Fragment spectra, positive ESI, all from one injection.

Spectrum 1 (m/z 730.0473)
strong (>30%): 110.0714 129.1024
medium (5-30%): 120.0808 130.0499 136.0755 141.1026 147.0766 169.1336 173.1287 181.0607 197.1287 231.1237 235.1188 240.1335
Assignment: Fragments with one fitting formula: 130.0499 C5H8NO3+, 120.0808 C8H10N+. Possible markers: 120.0808 (phenylalanine immonium). The spectrum may be mixed. Eluted at 9.8 min. Energy setting: 15.

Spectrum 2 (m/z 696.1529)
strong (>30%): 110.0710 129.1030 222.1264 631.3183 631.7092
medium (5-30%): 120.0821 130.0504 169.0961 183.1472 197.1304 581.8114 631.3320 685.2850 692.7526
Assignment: Fragments with one fitting formula: 130.0504 C5H8NO3+, 129.1030 C6H13N2O+. The spectrum may be mixed. Eluted at 9.5 min. Energy setting: 15.

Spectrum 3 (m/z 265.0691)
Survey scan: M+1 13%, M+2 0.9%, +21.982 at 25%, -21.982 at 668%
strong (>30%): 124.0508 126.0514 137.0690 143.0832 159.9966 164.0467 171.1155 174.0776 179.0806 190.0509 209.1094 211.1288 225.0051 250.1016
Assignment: Ion formula C12H10N4NaO2+; adduct and structure open. This ion alone may not settle the call. Some main peaks are unassigned, so the spectrum may be mixed. Eluted at 9.7 min. Energy setting: 15.

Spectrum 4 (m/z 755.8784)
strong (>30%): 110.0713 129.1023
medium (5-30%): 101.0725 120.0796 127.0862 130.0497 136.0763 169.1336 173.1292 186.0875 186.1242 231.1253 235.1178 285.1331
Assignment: Fragments with one fitting formula: 130.0497 C5H8NO3+. The spectrum may be mixed. Eluted at 9.8 min. Energy setting: 15.

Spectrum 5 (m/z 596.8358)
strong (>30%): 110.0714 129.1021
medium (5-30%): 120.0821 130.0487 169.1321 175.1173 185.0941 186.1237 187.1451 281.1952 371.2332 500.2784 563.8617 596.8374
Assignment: Fragments with one fitting formula: 120.0821 C8H10N+. Possible markers: 120.0821 (phenylalanine immonium). The spectrum may be mixed. Eluted at 9.6 min. Energy setting: 15.

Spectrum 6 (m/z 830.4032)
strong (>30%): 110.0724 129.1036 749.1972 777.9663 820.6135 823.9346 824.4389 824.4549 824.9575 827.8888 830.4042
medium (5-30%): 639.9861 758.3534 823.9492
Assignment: Fragments with one fitting formula: 129.1036 C6H13N2O+. The spectrum may be mixed. Eluted at 9.5 min. Energy setting: 15.

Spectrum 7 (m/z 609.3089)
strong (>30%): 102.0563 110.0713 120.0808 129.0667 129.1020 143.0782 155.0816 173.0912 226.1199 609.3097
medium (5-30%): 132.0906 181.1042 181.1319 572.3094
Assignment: Fragments with one fitting formula: 120.0808 C8H10N+. Possible markers: 120.0808 (phenylalanine immonium). The spectrum may be mixed. Eluted at 9.5 min. Energy setting: 15.

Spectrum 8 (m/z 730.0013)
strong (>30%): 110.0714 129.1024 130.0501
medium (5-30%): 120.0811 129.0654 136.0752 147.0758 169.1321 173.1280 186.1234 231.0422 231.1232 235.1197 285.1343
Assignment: Fragments with one fitting formula: 147.0758 C5H11N2O3+, 130.0501 C5H8NO3+, 120.0811 C8H10N+. Possible markers: 120.0811 (phenylalanine immonium). The spectrum may be mixed. Eluted at 9.8 min. Energy setting: 15.

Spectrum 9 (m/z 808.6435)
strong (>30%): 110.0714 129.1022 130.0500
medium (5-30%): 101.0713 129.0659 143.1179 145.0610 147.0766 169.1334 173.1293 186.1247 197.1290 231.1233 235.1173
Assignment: Fragments with one fitting formula: 130.0500 C5H8NO3+, 101.0713 C4H9N2O+. The spectrum may be mixed. Eluted at 9.7 min. Energy setting: 15.

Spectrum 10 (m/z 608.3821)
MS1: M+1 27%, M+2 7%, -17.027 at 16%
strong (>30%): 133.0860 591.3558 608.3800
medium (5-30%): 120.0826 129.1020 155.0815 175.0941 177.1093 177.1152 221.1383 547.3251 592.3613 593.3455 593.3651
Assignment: Likely HO-PEG13-OH, OCCOCCOCCOCCOCCOCCOCCOCCOCCOCCOCCOCCOCCO (C26H54O14, [M+NH4]+). A better scan would help confirm this. Eluted at 9.3 min. Energy setting: 15.
Ranked candidates for C26H54O14 [M+NH4]+: HO-PEG13-OH, OCCOCCOCCOCCOCCOCCOCCOCCOCCOCCOCCOCCOCCO (76%); none of these (24%)
Peak formulas, by exact mass: 133.0860: C6H13O3+ (piece *CCOCCOCCO); 221.1383: C10H21O5+ (piece *CCOCCOCCOCCOCCO); 591.3558: C26H55O14+ (loss of NH3); 608.3800: C26H58NO14+ precursor

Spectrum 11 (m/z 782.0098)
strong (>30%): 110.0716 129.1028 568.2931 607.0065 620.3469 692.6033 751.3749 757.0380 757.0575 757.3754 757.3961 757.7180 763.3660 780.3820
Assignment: Unknown. The spectrum may be mixed. Eluted at 9.5 min. Energy setting: 15.

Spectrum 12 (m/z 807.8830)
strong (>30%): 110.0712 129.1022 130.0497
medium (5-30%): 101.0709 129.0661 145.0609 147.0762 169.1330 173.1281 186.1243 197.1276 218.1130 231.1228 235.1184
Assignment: Fragments with one fitting formula: 130.0497 C5H8NO3+, 101.0709 C4H9N2O+. The spectrum may be mixed. Eluted at 9.7 min. Energy setting: 15.

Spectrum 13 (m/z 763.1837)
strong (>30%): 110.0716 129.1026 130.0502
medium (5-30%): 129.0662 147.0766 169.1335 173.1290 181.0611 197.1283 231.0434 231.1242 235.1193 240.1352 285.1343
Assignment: Fragments with one fitting formula: 130.0502 C5H8NO3+. The spectrum may be mixed. Eluted at 9.8 min. Energy setting: 15.

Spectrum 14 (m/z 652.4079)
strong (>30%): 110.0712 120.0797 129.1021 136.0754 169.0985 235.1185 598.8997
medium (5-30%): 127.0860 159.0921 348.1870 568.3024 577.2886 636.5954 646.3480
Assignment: Best ion formula, uncertain: C28H62NO15+. A better scan would help confirm this. Some main peaks are unassigned, so the spectrum may be mixed. The spectrum may be mixed. Eluted at 9.7 min. Energy setting: 15.

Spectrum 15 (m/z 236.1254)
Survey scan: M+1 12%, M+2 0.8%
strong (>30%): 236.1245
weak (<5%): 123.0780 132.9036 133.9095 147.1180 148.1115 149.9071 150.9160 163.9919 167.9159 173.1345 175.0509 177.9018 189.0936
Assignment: No annotation. Eluted at 9.3 min. Energy setting: 15.

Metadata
Instrument: Waters SYNAPT G2-S
